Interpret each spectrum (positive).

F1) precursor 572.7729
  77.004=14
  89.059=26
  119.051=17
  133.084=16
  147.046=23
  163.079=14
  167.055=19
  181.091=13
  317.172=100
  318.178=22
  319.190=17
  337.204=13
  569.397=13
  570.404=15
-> By mass alone: 89.059 C4H9O2+. Commonly read as 89.059 (polyethylene glycol unit), though other structures fit. Elutes at 8.2 min.

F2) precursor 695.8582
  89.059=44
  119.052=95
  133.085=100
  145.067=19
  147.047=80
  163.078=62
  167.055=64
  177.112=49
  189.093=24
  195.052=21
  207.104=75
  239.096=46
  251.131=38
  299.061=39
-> By mass alone: 89.059 C4H9O2+. Commonly read as 89.059 (polyethylene glycol unit), though other structures fit. Elutes at 8.6 min.

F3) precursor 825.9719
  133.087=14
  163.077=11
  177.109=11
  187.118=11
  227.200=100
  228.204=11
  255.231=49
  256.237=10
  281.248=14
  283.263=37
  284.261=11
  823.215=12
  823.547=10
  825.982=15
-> Unknown. Elutes at 9.3 min.

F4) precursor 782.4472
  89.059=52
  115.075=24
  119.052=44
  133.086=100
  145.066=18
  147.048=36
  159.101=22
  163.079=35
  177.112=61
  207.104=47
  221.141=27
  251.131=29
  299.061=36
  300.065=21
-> By mass alone: 89.059 C4H9O2+. Commonly read as 89.059 (polyethylene glycol unit), though other structures fit. Elutes at 6.9 min.

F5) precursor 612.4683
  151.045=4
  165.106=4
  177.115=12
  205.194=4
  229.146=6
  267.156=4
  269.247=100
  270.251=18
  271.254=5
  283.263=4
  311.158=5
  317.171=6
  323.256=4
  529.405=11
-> C31H66NO10+; most likely C31H62O10 as [M+NH4]+. No structure assigned. This scan alone may not settle the call. Elutes at 7.2 min.
Assigned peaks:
323.256: C20H35O3+
283.263: C18H35O2+
269.247: C17H33O2+
205.194: C15H25+
Chance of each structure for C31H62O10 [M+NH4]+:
CCCCCCCCCCCCCCC(=O)OCCOCCOCCOCCOCCOCCOCCOCCO (in silico), p=0.13
other, p=0.87

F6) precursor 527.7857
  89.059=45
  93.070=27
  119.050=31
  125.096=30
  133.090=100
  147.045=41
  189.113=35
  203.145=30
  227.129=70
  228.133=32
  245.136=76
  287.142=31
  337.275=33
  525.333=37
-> By mass alone: 93.070 C7H9+, 89.059 C4H9O2+. Commonly read as 89.059 (polyethylene glycol unit), though other structures fit. Elutes at 6.4 min.

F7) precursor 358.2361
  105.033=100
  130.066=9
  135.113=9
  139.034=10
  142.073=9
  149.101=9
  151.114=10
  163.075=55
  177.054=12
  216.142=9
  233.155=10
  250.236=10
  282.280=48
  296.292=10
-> By mass alone: 135.113 C5H15N2O2+, 130.066 C9H8N+. Elutes at 6.0 min.

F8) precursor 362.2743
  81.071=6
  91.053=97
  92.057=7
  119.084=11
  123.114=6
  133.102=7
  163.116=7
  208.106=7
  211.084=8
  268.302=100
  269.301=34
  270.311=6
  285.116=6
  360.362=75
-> By mass alone: 81.071 C6H9+. Elutes at 7.1 min.

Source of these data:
Sample origin: Homo sapiens
Instrument: maXis
Study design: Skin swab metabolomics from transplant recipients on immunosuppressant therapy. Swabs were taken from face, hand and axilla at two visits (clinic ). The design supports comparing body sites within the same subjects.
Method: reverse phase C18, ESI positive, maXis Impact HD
Material: hand skin swab
Clinical group: transplant recipients, chronic illness
Time: lab visit
Extract: methanol 100%
Treatment: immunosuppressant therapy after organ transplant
Side: Right
Title: ImmunosuppressantStudy Skin mzXML PUBLIC
